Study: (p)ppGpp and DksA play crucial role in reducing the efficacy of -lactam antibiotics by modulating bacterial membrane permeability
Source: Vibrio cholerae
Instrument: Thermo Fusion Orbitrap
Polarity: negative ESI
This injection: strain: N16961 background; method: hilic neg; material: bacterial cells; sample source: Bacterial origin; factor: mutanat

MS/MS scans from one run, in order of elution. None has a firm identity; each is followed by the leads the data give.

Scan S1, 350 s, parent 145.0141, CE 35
117.1922 (11), 113.3415 (9), 59.0135 (100, C2H3O2- (loss of C3H2O3)), 57.0341 (12, C3H5O- (loss of C2O4)), 55.8840 (10), 53.4101 (11), 52.1609 (9)
ID: Ion formula C5H5O5-; adduct and structure open. Estimated probability 0.98.

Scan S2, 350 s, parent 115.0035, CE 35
115.0031 (10, precursor), 111.1400 (5), 101.1117 (5), 93.8560 (5), 91.9463 (5), 82.9280 (5), 71.0498 (8), 71.0135 (100, C3H3O2- (loss of CO2)), 59.0441 (4), 59.0135 (7, C2H3O2- (loss of C2O2))
ID: Ion C4H3O4-, likely [M-H]- of C4H4O4; structure open. A better scan would help confirm this. Estimated probability 0.91.
Candidates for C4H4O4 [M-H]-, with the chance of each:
- Fumaric acid, O=C(O)C=CC(=O)O 29%
- 2-oxooxetane-3-carboxylic acid, O=C(O)C1COC1=O 7%
- 3-hydroxy-4-oxobut-2-enoic acid, O=CC(O)=CC(=O)O 4%
- something else 60%

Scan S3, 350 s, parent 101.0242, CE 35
75.6870 (8), 74.2843 (8), 61.6865 (8), 60.4105 (7), 59.0135 (84, C2H3O2- (loss of C2H2O)), 57.4146 (8), 57.0342 (100, C3H5O- (loss of CO2)), 55.7283 (9)
ID: Ion formula C4H5O3-; adduct and structure open. Estimated probability 0.96.

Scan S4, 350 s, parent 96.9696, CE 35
92.8428 (8), 92.0978 (8), 60.9928 (100, CHO3- (loss of HCl)), 58.2174 (8), 57.7249 (9), 53.4861 (8), 51.4339 (8)
ID: Ion formula probably CH2ClO3-. A better scan would help confirm this. Estimated probability 0.88.
Candidates, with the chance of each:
- Carbonic acid, O=C(O)O as [M+Cl]- 20%
- chloromethanetriol, OC(O)(O)Cl as [M-H]- 9%
- something else 71%

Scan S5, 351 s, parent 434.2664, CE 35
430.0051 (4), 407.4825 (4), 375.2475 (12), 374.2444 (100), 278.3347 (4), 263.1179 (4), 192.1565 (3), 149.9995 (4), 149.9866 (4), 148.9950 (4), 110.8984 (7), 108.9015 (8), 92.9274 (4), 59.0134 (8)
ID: Losses from the precursor: C2H4O2 to 374.2444. Formula candidates: C23H36N3O5- (29% of fragment height). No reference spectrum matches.

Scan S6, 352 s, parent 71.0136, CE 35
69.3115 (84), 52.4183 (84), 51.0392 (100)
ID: Ion formula probably C3H3O2-. This ion alone may not settle the call. Some main peaks are unassigned, so the spectrum may be mixed.

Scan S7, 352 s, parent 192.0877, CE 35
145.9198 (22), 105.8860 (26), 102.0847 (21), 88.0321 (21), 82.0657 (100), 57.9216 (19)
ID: Ion formula C7H14NO5-; adduct and structure open.

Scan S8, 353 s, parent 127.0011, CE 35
102.9425 (5), 80.1116 (4), 60.0380 (5), 59.0135 (100, C2H3O2- (loss of CHNaO2)), 54.8999 (5)
ID: Ion formula probably C3H4NaO4-. This ion alone may not settle the call. Estimated probability 0.69.

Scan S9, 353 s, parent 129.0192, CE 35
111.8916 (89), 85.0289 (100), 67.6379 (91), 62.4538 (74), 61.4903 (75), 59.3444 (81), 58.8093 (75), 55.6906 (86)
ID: Ion formula C5H5O4-; adduct and structure open. A better scan would help confirm this. Some main peaks are unassigned, so the spectrum may be mixed.

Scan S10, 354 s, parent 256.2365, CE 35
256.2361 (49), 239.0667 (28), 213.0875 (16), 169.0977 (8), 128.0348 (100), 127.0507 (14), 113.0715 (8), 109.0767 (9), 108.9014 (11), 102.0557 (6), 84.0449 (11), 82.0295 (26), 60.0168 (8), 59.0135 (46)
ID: Ion formula C16H31O2-; adduct and structure open. What was isolated is the M+1 isotope of that ion.

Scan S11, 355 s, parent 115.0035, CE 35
71.0498 (23), 71.0135 (100, C3H3O2- (loss of CO2)), 59.0134 (34, C2H3O2- (loss of C2O2)), 51.2057 (16)
ID: [M-H]- of C4H4O4; best candidate, uncertain: Fumaric acid, O=C(O)C=CC(=O)O. Estimated probability 0.53.
Candidates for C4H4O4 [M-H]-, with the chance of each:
- Fumaric acid, O=C(O)C=CC(=O)O 53%
- something else 47%

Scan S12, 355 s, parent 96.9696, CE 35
91.8754 (8), 91.3539 (7), 90.1751 (7), 86.4118 (9), 74.2160 (7), 70.1206 (8), 60.9928 (100, CHO3- (loss of HCl)), 54.7303 (7), 53.4816 (8), 51.7397 (7)
ID: Ion formula probably CH2ClO3-. A better scan would help confirm this. Estimated probability 0.88.
Candidates, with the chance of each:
- chloromethanetriol, OC(O)(O)Cl as [M-H]- 21%
- Carbonic acid, O=C(O)O as [M+Cl]- 12%
- something else 67%

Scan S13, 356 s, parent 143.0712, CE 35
132.8804 (1), 99.9255 (1), 61.0176 (2), 59.0135 (100, C2H3O2- (loss of C5H8O))
ID: Ion C7H11O3-, likely [M-H]- of C7H12O3; structure open. Estimated probability 0.88. The spectrum may be mixed.

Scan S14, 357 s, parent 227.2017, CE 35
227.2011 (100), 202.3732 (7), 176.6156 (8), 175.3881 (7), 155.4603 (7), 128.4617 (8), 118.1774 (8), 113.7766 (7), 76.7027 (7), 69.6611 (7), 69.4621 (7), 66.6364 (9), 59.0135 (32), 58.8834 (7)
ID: Ion formula C14H27O2-; adduct and structure open. A better scan would help confirm this.

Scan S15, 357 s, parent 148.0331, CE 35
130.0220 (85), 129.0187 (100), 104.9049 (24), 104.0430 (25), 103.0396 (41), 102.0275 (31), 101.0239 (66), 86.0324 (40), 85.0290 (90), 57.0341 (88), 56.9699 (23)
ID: Ion formula C5H7O5-; adduct and structure open. What was isolated is the M+1 isotope of that ion. Estimated probability 0.94.
